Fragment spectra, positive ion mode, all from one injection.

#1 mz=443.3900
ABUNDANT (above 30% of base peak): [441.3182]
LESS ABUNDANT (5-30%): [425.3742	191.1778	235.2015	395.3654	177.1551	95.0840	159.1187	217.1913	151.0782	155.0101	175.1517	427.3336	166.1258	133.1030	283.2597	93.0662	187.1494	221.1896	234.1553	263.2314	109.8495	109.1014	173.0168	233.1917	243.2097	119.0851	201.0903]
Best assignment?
By mass alone: 119.0851 C9H11+, 109.1014 C8H13+. RT = 450 s

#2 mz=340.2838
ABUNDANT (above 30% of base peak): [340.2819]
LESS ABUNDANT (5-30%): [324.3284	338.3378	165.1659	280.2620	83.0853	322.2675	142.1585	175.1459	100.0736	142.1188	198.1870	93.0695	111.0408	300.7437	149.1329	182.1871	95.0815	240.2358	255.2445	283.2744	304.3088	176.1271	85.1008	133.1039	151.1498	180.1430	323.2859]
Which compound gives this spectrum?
The ion is C20H38NO3+. RT = 463 s

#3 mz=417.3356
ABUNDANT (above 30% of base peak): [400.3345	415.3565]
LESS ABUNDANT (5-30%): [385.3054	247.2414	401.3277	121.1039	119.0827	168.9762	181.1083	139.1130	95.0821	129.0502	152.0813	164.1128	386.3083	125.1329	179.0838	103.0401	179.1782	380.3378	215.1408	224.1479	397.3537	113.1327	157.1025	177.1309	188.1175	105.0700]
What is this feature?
The ion is C27H45O3+. RT = 497 s

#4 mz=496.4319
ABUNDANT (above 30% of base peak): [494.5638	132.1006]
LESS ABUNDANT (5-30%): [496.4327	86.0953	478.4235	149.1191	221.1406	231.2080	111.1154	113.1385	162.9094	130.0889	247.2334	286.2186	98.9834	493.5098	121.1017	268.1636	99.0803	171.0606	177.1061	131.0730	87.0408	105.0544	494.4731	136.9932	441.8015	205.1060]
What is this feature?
By mass alone: 111.1154 C8H15+, 105.0544 C4H9O3+, 99.0803 C6H11O+, 86.0953 C5H12N+. Often a marker: 86.0953 (leucine or isoleucine immonium); isomers are possible. RT = 506 s

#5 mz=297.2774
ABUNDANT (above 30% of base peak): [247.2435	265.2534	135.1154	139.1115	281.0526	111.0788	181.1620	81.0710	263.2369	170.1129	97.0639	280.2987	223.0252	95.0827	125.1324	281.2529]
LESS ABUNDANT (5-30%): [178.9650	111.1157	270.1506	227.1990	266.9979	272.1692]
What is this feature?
The ion is C19H37O2+. RT = 514 s

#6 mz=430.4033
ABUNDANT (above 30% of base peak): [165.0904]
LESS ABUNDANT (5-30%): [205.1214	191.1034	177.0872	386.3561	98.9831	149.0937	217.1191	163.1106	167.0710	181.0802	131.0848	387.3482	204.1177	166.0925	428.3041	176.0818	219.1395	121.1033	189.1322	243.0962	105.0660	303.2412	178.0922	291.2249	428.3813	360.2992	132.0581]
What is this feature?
Tentative composition C29H52NO+. RT = 563 s

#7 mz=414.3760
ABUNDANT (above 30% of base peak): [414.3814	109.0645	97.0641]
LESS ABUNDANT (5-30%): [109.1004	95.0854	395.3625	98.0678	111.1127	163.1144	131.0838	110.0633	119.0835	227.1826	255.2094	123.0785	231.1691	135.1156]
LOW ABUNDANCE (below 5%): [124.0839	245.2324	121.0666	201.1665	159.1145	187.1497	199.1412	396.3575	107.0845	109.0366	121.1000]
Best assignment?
By mass alone: 135.1156 C10H15+, 121.1000 C9H13+, 109.1004 C8H13+, 109.0645 C7H9O+, 107.0845 C8H11+, 95.0854 C7H11+. Formula candidates: C25H52NOS+, score 0.12. RT = 594 s

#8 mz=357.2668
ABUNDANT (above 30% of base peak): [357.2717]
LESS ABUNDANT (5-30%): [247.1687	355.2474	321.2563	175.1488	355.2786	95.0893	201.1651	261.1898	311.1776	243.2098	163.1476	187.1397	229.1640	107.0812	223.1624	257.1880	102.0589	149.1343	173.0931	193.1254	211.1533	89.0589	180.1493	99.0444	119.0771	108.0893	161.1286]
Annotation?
By mass alone: 163.1476 C12H19+, 99.0444 C5H7O2+, 89.0589 C4H9O2+. Often a marker: 89.0589 (polyethylene glycol unit); isomers are possible. RT = 618 s

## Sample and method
Organism: Homo sapiens
Mass spectrometer: maXis impact HD
Study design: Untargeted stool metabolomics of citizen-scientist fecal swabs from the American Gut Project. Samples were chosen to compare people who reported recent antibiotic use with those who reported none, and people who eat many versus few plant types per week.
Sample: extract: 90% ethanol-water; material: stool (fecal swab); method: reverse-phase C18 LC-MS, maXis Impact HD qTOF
Dataset: American Gut Phase 1 - Metabolomics
Repository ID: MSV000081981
